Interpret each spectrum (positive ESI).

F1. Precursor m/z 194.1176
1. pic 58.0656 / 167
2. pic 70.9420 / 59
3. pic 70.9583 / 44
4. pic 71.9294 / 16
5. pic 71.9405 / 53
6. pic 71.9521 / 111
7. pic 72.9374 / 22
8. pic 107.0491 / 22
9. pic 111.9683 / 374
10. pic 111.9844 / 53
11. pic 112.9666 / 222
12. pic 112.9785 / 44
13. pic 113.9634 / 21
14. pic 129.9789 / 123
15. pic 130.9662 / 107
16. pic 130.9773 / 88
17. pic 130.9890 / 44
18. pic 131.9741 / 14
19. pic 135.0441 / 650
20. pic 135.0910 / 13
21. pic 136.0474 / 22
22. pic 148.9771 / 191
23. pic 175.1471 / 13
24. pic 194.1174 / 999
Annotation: Likely formula C11H16NO2 ([M]+, ion C11H16NO2+). RT = 472 s

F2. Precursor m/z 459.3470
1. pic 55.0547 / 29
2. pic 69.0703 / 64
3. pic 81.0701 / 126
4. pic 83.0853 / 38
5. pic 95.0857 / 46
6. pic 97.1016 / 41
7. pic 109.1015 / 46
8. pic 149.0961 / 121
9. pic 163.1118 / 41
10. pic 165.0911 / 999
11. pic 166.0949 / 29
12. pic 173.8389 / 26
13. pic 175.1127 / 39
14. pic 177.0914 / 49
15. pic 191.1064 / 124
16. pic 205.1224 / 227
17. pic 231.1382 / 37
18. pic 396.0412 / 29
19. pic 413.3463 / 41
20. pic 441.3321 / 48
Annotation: Likely formula C29H46O4 ([M+H]+, ion C29H47O4+). Likely class: Prenol lipids. RT = 472 s.
Assigned peaks: 69.0703: C5H9+; 81.0701: C6H9+; 95.0857: C7H11+; 97.1016: C7H13+; 109.1015: C8H13+; 149.0961: C10H13O+; 163.1118: C11H15O+; 165.0911: C10H13O2+; 177.0914: C11H13O2+; 191.1064: C12H15O2+; 205.1224: C13H17O2+
Candidates for C29H46O4 [M+H]+, with the chance of each: 0.09 CC(=CCCC(C)CCCC(C)CCCC1(C)CCc2c(C)c(O)c(C)c(C)c2O1)C(=O)O (in silico); 0.07 Cc1c(C)c2c(c(C=O)c1O)CCC(C)(C(=O)CCC(C)CCCC(C)CCCC(C)C)O2; 0.04 Cc1c(C)c2c(c(C)c1OCCCCC(=O)O)CCC(C)(C=CCC(C)CCCC(C)C)O2; 0.80 not listed

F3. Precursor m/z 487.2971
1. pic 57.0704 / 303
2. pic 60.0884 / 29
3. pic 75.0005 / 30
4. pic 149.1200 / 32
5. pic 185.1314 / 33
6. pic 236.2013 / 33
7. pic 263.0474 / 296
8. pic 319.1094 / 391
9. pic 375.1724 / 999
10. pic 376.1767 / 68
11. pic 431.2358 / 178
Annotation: Tentatively CC(C)(C)c1cc2c(c(C(C)(C)C)c1)OP(=O)(O)Oc1c(cc(C(C)(C)C)cc1C(C)(C)C)C2 (C29H43O4P, [M+H]+). Likely class: Organic phosphoric acids and derivatives. RT = 473 s.
Assigned peaks: 57.0704: C4H9+; 263.0474: C13H12O4P+; 319.1094: C17H20O4P+; 375.1724: C21H28O4P+; 431.2358: C25H36O4P+ (loss of C4H8)
Candidates for C29H43O4P [M+H]+, with the chance of each: 0.53 CC(C)(C)c1cc2c(c(C(C)(C)C)c1)OP(=O)(O)Oc1c(cc(C(C)(C)C)cc1C(C)(C)C)C2; 0.04 CC(C)(C)c1ccc2c(C(C)(C)C)c1Cc1c(C(C)(C)C)ccc(c1C(C)(C)C)OP(=O)(O)O2; 0.04 COP1(=O)Oc2c(cc(C(C)(C)C)cc2C(C)(C)C)-c2cc(C(C)(C)C)cc(C(C)(C)C)c2O1; 0.04 CC(C)(C)c1cc2c(c(C(C)(C)C)c1)Cc1c(cc(C(C)(C)C)cc1C(C)(C)C)OP(=O)(O)O2; 0.35 not listed

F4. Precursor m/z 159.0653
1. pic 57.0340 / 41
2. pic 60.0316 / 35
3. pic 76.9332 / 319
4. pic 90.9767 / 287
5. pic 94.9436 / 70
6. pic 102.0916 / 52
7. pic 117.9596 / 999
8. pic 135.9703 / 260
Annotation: Reads as inorganic or metal-containing ion. RT = 475 s

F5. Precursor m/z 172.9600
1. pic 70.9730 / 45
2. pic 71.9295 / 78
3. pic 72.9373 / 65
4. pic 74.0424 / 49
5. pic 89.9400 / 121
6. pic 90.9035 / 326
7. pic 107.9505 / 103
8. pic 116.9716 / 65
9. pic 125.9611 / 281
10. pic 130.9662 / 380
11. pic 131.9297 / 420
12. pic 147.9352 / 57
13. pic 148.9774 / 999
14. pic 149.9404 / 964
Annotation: Reads as inorganic or metal-containing ion. RT = 478 s

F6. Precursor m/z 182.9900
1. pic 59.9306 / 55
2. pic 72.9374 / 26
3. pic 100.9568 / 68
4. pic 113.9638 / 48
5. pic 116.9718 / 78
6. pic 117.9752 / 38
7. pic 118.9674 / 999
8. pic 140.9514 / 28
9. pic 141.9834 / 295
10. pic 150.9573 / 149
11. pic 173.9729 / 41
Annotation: Reads as inorganic or metal-containing ion. RT = 479 s

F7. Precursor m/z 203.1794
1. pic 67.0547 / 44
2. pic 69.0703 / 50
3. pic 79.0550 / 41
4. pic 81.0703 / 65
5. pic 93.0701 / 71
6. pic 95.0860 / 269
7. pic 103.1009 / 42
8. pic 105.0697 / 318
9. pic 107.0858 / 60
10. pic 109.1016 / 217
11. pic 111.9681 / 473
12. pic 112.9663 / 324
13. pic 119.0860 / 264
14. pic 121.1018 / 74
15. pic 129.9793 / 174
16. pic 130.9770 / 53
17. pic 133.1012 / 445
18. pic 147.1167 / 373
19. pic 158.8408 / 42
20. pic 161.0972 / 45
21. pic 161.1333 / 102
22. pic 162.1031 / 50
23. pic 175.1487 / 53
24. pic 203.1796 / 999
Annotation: The ion is C15H23+. RT = 480 s.
Assigned peaks: 67.0547: C5H7+; 69.0703: C5H9+; 79.0550: C6H7+; 81.0703: C6H9+; 93.0701: C7H9+; 95.0860: C7H11+; 105.0697: C8H9+ (loss of C7H14); 107.0858: C8H11+ (loss of C7H12); 109.1016: C8H13+ (loss of C7H10); 119.0860: C9H11+ (loss of C6H12); 121.1018: C9H13+ (loss of C6H10); 133.1012: C10H13+ (loss of C5H10); 147.1167: C11H15+ (loss of C4H8); 161.1333: C12H17+ (loss of C3H6); 175.1487: C13H19+ (loss of C2H4); 203.1796: C15H23+ (precursor)

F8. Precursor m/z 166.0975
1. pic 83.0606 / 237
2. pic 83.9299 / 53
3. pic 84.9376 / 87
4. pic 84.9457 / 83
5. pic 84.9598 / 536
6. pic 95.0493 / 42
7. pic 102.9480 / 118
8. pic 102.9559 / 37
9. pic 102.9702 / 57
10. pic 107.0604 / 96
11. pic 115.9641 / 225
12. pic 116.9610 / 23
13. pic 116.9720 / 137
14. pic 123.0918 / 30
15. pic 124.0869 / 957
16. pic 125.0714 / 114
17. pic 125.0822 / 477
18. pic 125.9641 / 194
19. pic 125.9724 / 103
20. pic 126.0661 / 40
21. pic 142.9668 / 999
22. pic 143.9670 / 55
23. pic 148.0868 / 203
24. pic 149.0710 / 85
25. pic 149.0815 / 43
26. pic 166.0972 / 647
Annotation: Likely formula C8H11N3O ([M+H]+, ion C8H12N3O+). RT = 481 s

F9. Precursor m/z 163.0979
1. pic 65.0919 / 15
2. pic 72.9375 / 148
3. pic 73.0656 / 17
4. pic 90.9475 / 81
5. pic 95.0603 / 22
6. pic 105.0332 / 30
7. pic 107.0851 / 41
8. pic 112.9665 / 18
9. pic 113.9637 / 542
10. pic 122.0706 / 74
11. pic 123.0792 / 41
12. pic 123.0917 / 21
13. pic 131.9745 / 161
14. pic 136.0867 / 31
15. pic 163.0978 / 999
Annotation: Ion formula probably C8H11N4+. This spectrum alone may not be enough to confirm it. RT = 482 s

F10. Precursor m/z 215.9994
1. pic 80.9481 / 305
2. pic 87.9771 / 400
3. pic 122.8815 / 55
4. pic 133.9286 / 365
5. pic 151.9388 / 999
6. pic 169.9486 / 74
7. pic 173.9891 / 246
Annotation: Reads as inorganic or metal-containing ion. RT = 484 s

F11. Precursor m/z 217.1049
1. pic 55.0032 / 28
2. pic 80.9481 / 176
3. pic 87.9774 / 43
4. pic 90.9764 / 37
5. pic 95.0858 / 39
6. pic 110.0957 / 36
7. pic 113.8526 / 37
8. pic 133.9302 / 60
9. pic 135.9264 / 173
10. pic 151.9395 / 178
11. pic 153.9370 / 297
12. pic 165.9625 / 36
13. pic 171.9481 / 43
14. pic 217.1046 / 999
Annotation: Reads as inorganic or metal-containing ion. RT = 485 s

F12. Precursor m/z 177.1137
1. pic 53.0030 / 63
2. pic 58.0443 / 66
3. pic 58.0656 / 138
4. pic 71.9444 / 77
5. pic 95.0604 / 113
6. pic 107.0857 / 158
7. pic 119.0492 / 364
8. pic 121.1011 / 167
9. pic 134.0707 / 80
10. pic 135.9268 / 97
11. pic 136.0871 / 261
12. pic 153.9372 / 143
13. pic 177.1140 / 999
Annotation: Ion formula probably C9H13N4+. This ion alone may not settle the call. RT = 486 s

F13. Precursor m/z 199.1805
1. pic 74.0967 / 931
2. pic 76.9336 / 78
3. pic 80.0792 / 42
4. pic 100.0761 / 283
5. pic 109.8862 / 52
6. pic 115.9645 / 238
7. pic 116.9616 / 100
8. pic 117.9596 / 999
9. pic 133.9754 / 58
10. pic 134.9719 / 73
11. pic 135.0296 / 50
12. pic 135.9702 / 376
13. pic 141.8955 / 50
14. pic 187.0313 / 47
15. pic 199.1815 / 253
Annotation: Likely formula C11H22N2O ([M+H]+, ion C11H23N2O+). Some main peaks are unassigned, so the spectrum may be mixed. RT = 487 s

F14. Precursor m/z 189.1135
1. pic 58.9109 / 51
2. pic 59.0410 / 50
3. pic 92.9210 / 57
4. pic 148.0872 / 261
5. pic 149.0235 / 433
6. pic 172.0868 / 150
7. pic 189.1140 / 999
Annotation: The ion is C10H13N4+. RT = 489 s

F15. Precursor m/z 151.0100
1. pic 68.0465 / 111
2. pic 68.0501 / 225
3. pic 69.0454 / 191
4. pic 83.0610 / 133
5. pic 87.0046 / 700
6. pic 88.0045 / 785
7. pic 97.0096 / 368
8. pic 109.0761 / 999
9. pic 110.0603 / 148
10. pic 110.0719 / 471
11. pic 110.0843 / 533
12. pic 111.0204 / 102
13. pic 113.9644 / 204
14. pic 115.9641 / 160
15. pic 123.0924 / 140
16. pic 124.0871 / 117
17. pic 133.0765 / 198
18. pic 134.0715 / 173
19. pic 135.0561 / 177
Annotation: No confident match or formula. RT = 491 s

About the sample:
Organism or sample type: Rattus
MS platform: Q Exactive
Preparation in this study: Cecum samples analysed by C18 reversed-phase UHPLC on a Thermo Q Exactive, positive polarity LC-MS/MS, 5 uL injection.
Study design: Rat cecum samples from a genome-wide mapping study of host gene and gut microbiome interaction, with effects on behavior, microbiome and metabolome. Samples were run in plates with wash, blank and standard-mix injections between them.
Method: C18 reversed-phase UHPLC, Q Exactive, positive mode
Material: cecum
Title: SEED - Rat Cecum
Tags: SEED, CMI, rat, cecum
MassIVE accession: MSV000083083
